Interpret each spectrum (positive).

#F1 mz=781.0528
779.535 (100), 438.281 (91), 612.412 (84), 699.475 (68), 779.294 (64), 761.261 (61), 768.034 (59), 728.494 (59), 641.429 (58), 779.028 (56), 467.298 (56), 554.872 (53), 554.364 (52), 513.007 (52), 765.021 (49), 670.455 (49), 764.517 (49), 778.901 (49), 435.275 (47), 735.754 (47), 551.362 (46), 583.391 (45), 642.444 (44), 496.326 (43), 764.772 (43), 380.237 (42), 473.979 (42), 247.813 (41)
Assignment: Best ion formula, uncertain: C34H21O22+. Much of the strong signal is not assigned to this ion. It comes off at 9.0 min.

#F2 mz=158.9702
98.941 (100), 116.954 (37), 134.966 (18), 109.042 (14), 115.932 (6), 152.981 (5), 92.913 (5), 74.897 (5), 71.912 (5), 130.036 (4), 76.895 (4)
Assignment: Likely inorganic or metal-containing ion. It comes off at 9.8 min.

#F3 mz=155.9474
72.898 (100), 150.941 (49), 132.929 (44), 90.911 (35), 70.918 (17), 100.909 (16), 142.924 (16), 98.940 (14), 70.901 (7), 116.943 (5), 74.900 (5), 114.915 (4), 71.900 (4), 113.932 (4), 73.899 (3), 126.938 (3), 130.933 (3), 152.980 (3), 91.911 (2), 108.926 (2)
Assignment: Likely inorganic or metal-containing ion. It comes off at 9.5 min.

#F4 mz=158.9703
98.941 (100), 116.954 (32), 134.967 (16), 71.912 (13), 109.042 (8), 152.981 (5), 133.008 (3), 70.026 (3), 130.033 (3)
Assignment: Likely inorganic or metal-containing ion. It comes off at 9.7 min.

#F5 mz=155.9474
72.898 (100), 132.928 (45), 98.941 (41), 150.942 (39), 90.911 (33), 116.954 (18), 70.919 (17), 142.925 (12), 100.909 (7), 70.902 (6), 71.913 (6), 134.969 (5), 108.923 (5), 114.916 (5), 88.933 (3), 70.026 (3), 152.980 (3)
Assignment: Likely inorganic or metal-containing ion. It comes off at 9.6 min.

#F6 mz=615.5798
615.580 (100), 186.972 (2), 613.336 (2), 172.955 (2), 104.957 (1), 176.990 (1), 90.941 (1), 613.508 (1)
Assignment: Likely inorganic or metal-containing ion. This scan alone may not settle the call. It comes off at 9.0 min.

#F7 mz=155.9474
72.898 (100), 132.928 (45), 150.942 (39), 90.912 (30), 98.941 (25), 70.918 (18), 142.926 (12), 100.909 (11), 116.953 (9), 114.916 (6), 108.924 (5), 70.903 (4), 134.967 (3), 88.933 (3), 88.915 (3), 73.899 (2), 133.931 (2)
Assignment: Likely inorganic or metal-containing ion. It comes off at 9.5 min.

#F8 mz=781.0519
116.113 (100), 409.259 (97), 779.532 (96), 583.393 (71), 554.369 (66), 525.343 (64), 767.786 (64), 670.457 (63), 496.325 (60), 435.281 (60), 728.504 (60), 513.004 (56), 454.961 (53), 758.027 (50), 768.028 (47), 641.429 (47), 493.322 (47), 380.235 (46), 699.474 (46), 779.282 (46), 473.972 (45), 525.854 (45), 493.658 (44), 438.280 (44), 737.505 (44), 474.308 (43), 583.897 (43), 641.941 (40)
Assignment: Best ion formula, uncertain: C34H21O22+. This scan alone may not settle the call. Much of the strong signal is not assigned to this ion. It comes off at 8.9 min.

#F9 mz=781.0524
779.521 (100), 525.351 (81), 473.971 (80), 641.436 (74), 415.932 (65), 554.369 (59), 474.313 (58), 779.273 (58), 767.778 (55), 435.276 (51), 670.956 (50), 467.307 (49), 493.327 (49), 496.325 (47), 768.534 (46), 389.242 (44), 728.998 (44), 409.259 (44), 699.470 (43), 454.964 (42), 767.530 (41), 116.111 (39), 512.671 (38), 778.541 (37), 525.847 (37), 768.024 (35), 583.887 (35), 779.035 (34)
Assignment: Best ion formula, uncertain: C34H21O22+. This scan alone may not settle the call. Much of the strong signal is not assigned to this ion. It comes off at 8.8 min.

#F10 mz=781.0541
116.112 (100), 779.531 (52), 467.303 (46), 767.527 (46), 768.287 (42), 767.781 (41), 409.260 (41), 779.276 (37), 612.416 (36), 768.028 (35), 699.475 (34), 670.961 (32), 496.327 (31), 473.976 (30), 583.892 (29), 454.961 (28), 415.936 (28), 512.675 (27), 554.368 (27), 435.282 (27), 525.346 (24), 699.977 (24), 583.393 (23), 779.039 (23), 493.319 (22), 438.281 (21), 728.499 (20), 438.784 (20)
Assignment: Best ion formula, uncertain: C34H21O22+. This scan alone may not settle the call. Much of the strong signal is not assigned to this ion. It comes off at 8.6 min.

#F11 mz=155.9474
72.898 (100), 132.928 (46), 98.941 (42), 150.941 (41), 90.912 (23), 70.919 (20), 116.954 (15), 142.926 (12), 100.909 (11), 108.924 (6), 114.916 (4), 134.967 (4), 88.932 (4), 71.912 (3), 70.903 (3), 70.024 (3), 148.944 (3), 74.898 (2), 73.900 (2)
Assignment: Likely inorganic or metal-containing ion. It comes off at 9.6 min.

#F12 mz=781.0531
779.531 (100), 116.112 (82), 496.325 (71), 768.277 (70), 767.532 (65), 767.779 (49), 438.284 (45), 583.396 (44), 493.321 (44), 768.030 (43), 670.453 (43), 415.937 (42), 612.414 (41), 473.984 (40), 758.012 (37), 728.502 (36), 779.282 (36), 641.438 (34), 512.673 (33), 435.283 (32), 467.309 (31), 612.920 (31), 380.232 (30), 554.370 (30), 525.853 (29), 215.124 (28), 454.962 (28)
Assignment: Best ion formula, uncertain: C34H21O22+. This scan alone may not settle the call. Much of the strong signal is not assigned to this ion. It comes off at 8.6 min.

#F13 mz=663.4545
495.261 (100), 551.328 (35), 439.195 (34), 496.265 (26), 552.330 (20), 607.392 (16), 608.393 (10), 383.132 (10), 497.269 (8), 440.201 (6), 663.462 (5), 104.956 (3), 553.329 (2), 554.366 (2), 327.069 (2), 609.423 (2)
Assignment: Best ion formula, uncertain: C42H64O4P+. The call may need more than this one scan. It comes off at 8.4 min.

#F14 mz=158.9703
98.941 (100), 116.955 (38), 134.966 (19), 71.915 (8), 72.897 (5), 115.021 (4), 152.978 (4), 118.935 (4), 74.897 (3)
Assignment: Likely inorganic or metal-containing ion. It comes off at 9.8 min.

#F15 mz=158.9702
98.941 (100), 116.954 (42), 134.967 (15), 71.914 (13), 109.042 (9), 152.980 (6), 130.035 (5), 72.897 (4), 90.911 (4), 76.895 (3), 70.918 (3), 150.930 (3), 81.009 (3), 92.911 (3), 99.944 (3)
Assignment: Likely inorganic or metal-containing ion. It comes off at 9.7 min.

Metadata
Sample origin: Paenibacillus
Acquired on: impact HD
Medium: BHI
Material: bacterial culture extract
Time: 48 h
Treatment: coffee extract
Project: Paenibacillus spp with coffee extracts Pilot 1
Keywords: Paenibacillus, Coffee
Repository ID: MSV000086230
